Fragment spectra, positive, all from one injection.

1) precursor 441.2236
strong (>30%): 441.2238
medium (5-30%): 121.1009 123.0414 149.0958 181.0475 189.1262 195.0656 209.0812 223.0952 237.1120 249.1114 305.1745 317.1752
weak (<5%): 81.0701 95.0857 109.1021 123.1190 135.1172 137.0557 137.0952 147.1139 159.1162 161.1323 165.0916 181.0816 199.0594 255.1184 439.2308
Tentative composition C24H34NaO6+. A better scan would help confirm this. RT = 413 s.
Assigned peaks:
- 441.2238: precursor
- 317.1752: C19H25O4+ loss of C5H9NaO2
- 305.1745: C18H25O4+ loss of C6H9NaO2
- 255.1184: C11H20NaO5+ loss of C13H14O
- 249.1114: C14H17O4+ loss of C10H17NaO2
- 237.1120: C13H17O4+
- 209.0812: C11H13O4+
- 199.0594: C9H11O5+
- 195.0656: C10H11O4+
- 189.1262: C13H17O+
- 181.0475: C7H10NaO4+
- 165.0916: C10H13O2+
- 161.1323: C12H17+
- 159.1162: C12H15+
- 149.0958: C10H13O+
- 137.0952: C9H13O+
- 135.1172: C10H15+
- 123.0414: C5H8NaO2+
- 121.1009: C9H13+
- 109.1021: C8H13+
- 95.0857: C7H11+
- 81.0701: C6H9+

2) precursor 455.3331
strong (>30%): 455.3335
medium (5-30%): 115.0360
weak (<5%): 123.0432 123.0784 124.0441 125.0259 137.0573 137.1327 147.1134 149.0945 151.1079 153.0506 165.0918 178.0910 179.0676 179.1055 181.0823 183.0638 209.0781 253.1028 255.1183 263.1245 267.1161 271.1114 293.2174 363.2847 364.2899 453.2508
Tentative composition C24H48NaO6+. A better scan would help confirm this. RT = 435 s.
Assigned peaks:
- 455.3335: precursor
- 363.2847: C21H40NaO3+ loss of C3H8O3
- 181.0823: C8H14NaO3+
- 179.1055: C11H15O2+
- 165.0918: C10H13O2+
- 149.0945: C8H14NaO+
- 137.1327: C10H17+
- 137.0573: C6H10NaO2+
- 123.0784: C6H12NaO+
- 123.0432: C7H7O2+
- 115.0360: C3H8NaO3+

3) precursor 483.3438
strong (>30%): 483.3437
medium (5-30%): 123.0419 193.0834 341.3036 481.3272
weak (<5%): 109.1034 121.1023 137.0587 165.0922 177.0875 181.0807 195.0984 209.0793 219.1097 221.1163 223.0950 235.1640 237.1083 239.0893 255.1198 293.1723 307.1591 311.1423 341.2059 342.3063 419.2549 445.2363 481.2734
Tentative composition C29H48NaO4+. RT = 425 s

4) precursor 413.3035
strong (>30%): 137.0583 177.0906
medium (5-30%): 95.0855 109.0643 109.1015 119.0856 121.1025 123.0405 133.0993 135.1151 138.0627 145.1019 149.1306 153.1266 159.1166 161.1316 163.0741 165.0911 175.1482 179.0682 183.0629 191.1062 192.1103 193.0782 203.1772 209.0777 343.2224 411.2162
The ion is C27H41O3+. A better scan would help confirm this. RT = 412 s

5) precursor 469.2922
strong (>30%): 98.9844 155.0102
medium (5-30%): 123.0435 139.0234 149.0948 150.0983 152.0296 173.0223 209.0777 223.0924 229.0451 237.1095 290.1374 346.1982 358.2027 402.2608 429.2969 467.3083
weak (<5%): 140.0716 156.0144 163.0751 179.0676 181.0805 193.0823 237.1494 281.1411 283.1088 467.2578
Tentatively the lipid LPG O-16:1 (C22H45O8P, [M+H]+). RT = 415 s.
Assigned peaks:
- 155.0102: C3H8O5P+
- 123.0435: C7H7O2+
- 98.9844: H4O4P+

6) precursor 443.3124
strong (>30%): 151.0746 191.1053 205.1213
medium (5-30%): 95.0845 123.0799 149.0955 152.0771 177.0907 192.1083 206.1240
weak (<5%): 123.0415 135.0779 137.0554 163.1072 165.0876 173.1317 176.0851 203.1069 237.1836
[M+H]+ of C28H42O4; a weak lead is CC(=CCCC1(C)CCc2c(C)c(O)cc(C)c2O1)CCC=C(C)CCCC(C)C(=O)O or something close to it. RT = 467 s.
Ranked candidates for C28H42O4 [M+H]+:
- CC(=CCCC1(C)CCc2c(C)c(O)cc(C)c2O1)CCC=C(C)CCCC(C)C(=O)O: 0.08
- COc1cc(C)c2c(c1)CCC(C)(CCC=C(C)CCC=C(C)CCCC(C)C(=O)O)O2: 0.08
- CC(=CCCC1(C)CCc2cc(O)c(C)c(C)c2O1)CCC=C(C)CCCC(C)C(=O)O (in silico): 0.07
- COC(=O)C(C)CCCC(C)=CCCC(C)=CCCC1(C)CCc2cc(O)cc(C)c2O1: 0.04
- not listed: 0.73
Assigned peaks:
- 237.1836: C15H25O2+
- 205.1213: C13H17O2+
- 191.1053: C12H15O2+
- 177.0907: C11H13O2+
- 151.0746: C9H11O2+
- 149.0955: C10H13O+
- 123.0799: C8H11O+
- 95.0845: C7H11+

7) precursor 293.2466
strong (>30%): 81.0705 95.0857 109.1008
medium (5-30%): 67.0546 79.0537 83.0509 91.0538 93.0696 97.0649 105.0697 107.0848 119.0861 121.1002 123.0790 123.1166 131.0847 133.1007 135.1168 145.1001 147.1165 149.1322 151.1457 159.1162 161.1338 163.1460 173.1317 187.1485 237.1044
Tentatively the lipid FA 18:3 methyl ester (C19H32O2, [M+H]+). RT = 447 s.
Assigned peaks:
- 159.1162: C12H15+ loss of C7H18O2
- 149.1322: C11H17+ loss of C8H16O2
- 147.1165: C11H15+ loss of C8H18O2
- 145.1001: C11H13+ loss of C8H20O2
- 135.1168: C10H15+ loss of C9H18O2
- 133.1007: C10H13+ loss of C9H20O2
- 131.0847: C10H11+ loss of C9H22O2
- 123.1166: C9H15+ loss of C10H18O2
- 121.1002: C9H13+ loss of C10H20O2
- 119.0861: C9H11+ loss of C10H22O2
- 109.1008: C8H13+ loss of C11H20O2
- 107.0848: C8H11+ loss of C11H22O2
- 105.0697: C8H9+ loss of C11H24O2
- 97.0649: C6H9O+ loss of C13H24O
- 95.0857: C7H11+ loss of C12H22O2
- 93.0696: C7H9+
- 91.0538: C7H7+
- 81.0705: C6H9+
- 79.0537: C6H7+
- 67.0546: C5H7+

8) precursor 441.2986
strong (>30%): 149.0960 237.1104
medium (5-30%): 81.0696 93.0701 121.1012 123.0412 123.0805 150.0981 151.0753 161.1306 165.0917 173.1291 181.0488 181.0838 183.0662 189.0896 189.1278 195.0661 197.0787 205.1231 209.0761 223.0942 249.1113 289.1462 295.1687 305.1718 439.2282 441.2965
Tentative composition C28H41O4+. A better scan would help confirm this. RT = 424 s.
Assigned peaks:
- 441.2965: precursor
- 295.1687: C20H23O2+ loss of C8H18O2
- 249.1113: C14H17O4+ loss of C14H24
- 237.1104: C13H17O4+
- 205.1231: C13H17O2+
- 195.0661: C10H11O4+
- 189.1278: C13H17O+
- 189.0896: C12H13O2+
- 183.0662: C9H11O4+
- 181.0488: C9H9O4+
- 165.0917: C10H13O2+
- 151.0753: C9H11O2+
- 149.0960: C10H13O+
- 123.0805: C8H11O+
- 121.1012: C9H13+
- 93.0701: C7H9+
- 81.0696: C6H9+

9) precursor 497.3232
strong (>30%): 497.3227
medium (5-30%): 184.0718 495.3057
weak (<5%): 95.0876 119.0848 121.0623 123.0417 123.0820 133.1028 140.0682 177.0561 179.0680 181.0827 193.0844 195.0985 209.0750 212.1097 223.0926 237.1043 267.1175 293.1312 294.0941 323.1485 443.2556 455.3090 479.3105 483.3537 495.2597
Neutral losses: H2O to 479.3105. Fragments with one fitting formula: 119.0848 C9H11+. RT = 412 s

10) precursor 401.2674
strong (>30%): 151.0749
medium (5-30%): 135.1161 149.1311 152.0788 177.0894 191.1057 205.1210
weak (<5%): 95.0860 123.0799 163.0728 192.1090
Tentatively 11'-carboxy-gamma-tocotrienol, CC(=CCCC1(C)CCc2cc(O)c(C)c(C)c2O1)CCC=C(C)CCC(=O)O (C25H36O4, [M+H]+). RT = 423 s.
Ranked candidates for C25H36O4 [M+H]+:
- 11'-carboxy-gamma-tocotrienol, CC(=CCCC1(C)CCc2cc(O)c(C)c(C)c2O1)CCC=C(C)CCC(=O)O: 0.57
- not listed: 0.43
Assigned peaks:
- 205.1210: C13H17O2+ loss of C12H20O2
- 191.1057: C12H15O2+
- 151.0749: C9H11O2+
- 135.1161: C10H15+
- 123.0799: C8H11O+
- 95.0860: C7H11+

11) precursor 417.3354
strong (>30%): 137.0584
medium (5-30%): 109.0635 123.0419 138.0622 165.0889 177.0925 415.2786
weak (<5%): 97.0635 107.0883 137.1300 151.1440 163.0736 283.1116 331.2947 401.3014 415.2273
The ion is C27H45O3+. A better scan would help confirm this. RT = 448 s

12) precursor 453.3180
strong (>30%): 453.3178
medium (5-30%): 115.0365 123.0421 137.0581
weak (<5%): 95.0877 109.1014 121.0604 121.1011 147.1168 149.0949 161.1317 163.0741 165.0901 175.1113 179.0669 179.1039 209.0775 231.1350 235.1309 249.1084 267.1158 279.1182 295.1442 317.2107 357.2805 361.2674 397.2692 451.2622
Tentative composition C24H46NaO6+. A better scan would help confirm this. RT = 410 s.
Ranked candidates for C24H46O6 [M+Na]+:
- Sorbitan stearate, CCCCCCCCCCCCCCCCCC(=O)OCC(O)C1OCC(O)C1O: 0.20
- not listed: 0.80
Assigned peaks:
- 453.3178: precursor
- 357.2805: C24H37O2+ loss of H9NaO4
- 235.1309: C12H20NaO3+
- 209.0775: C9H14NaO4+
- 179.1039: C9H16NaO2+
- 179.0669: C8H12NaO3+
- 175.1113: C12H15O+
- 165.0901: C10H13O2+
- 163.0741: C10H11O2+
- 161.1317: C12H17+
- 149.0949: C10H13O+
- 147.1168: C11H15+
- 137.0581: C6H10NaO2+
- 123.0421: C5H8NaO2+
- 121.1011: C9H13+
- 115.0365: C3H8NaO3+
- 109.1014: C8H13+

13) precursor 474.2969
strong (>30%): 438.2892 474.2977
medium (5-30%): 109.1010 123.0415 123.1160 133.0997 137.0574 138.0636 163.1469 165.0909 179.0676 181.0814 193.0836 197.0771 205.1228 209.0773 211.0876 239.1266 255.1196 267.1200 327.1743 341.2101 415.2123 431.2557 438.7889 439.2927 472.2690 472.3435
Fragments with one fitting formula: 123.1160 C9H15+, 109.1010 C8H13+. RT = 420 s

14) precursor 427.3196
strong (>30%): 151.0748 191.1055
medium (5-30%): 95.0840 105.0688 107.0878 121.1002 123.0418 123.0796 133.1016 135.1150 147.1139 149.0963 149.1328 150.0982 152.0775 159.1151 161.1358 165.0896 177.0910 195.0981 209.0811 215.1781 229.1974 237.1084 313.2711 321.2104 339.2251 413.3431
Tentative composition C28H43O3+. RT = 432 s.
Ranked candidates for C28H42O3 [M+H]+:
- 13'-Hydroxy-gamma-tocotrienol, CC(=CCCC(C)=CCCC(C)=CCCC1(C)CCc2cc(O)c(C)c(C)c2O1)CO: 0.15
- not listed: 0.85
Assigned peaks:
- 215.1781: C16H23+
- 191.1055: C12H15O2+
- 177.0910: C11H13O2+
- 151.0748: C9H11O2+
- 149.1328: C11H17+
- 149.0963: C10H13O+
- 133.1016: C10H13+
- 123.0796: C8H11O+
- 121.1002: C9H13+
- 105.0688: C8H9+

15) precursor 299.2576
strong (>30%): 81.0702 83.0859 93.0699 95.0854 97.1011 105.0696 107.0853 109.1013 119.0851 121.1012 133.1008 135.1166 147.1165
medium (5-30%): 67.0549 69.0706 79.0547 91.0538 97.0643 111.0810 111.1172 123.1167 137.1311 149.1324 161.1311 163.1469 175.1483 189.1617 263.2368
Tentatively the lipid FA 18:1;O (C18H34O3, [M+H]+). RT = 402 s.
Assigned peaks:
- 263.2368: C18H31O+ loss of 2 H2O
- 163.1469: C12H19+ loss of C6H16O3
- 149.1324: C11H17+ loss of C7H18O3
- 147.1165: C11H15+ loss of C7H20O3
- 135.1166: C10H15+ loss of C8H20O3
- 133.1008: C10H13+ loss of C8H22O3
- 123.1167: C9H15+ loss of C9H20O3
- 121.1012: C9H13+ loss of C9H22O3
- 119.0851: C9H11+ loss of C9H24O3
- 111.1172: C8H15+ loss of C10H20O3
- 111.0810: C7H11O+ loss of C11H24O2
- 109.1013: C8H13+ loss of C10H22O3
- 107.0853: C8H11+ loss of C10H24O3
- 105.0696: C8H9+ loss of C10H26O3
- 97.1011: C7H13+
- 97.0643: C6H9O+
- 95.0854: C7H11+
- 93.0699: C7H9+
- 91.0538: C7H7+
- 83.0859: C6H11+
- 81.0702: C6H9+
- 79.0547: C6H7+
- 69.0706: C5H9+
- 67.0549: C5H7+

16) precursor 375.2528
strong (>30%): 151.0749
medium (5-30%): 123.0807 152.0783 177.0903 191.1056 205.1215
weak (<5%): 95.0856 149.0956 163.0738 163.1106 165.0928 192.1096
Tentatively CC(=CCCC1(C)CCc2cc(O)c(C)c(C)c2O1)CCCC(C)C(=O)O (C23H34O4, [M+H]+). RT = 406 s.
Ranked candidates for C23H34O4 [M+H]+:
- CC(=CCCC1(C)CCc2cc(O)c(C)c(C)c2O1)CCCC(C)C(=O)O: 0.60
- not listed: 0.40
Assigned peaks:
- 205.1215: C13H17O2+ loss of C10H18O2
- 191.1056: C12H15O2+ loss of C11H20O2
- 177.0903: C11H13O2+ loss of C12H22O2
- 151.0749: C9H11O2+
- 123.0807: C8H11O+

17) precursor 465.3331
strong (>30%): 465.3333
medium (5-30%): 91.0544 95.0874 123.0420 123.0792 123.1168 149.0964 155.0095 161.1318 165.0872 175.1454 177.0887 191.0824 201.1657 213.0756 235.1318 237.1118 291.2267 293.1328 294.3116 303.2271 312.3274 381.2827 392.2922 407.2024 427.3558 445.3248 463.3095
Tentative composition C24H50O6P+. A better scan would help confirm this. RT = 436 s

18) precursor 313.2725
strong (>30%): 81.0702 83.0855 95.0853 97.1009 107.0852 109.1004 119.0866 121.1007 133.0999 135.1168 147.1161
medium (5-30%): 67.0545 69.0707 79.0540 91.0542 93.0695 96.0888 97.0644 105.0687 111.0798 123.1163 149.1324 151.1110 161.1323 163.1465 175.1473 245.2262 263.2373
Ion C19H37O3+, likely [M+H]+ of C19H36O3; structure open. RT = 457 s.
Assigned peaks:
- 263.2373: C18H31O+ loss of CH6O2
- 245.2262: C18H29+ loss of CH8O3
- 161.1323: C12H17+ loss of C7H20O3
- 151.1110: C10H15O+ loss of C9H22O2
- 149.1324: C11H17+ loss of C8H20O3
- 147.1161: C11H15+ loss of C8H22O3
- 135.1168: C10H15+ loss of C9H22O3
- 123.1163: C9H15+ loss of C10H22O3
- 121.1007: C9H13+ loss of C10H24O3
- 111.0798: C7H11O+
- 109.1004: C8H13+
- 107.0852: C8H11+
- 105.0687: C8H9+
- 97.1009: C7H13+
- 97.0644: C6H9O+
- 95.0853: C7H11+
- 93.0695: C7H9+
- 91.0542: C7H7+
- 83.0855: C6H11+
- 81.0702: C6H9+
- 79.0540: C6H7+
- 69.0707: C5H9+
- 67.0545: C5H7+

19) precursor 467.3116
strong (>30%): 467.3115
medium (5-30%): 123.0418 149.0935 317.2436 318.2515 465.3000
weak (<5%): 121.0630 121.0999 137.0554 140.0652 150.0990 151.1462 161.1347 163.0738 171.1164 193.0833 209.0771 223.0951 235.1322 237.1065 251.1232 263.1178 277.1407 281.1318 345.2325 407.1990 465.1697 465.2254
Ion C28H44NaO4+, likely [M+Na]+ of C28H44O4; structure open. Another ion of the same compound would help confirm this. RT = 432 s.
Assigned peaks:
- 467.3115: precursor
- 317.2436: C19H34NaO2+ loss of C9H10O2
- 277.1407: C14H22NaO4+ loss of C14H22
- 235.1322: C14H19O3+
- 209.0771: C9H14NaO4+
- 193.0833: C9H14NaO3+
- 171.1164: C13H15+
- 163.0738: C8H12NaO2+
- 149.0935: C8H14NaO+
- 123.0418: C5H8NaO2+
- 121.0630: C6H10NaO+

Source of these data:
Sample origin: Mus musculus
Mass spectrometer: maXis
Preparation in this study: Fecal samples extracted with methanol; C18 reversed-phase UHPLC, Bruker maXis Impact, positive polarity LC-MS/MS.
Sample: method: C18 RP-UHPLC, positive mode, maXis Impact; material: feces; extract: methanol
Title: SEED Mouse Fecal
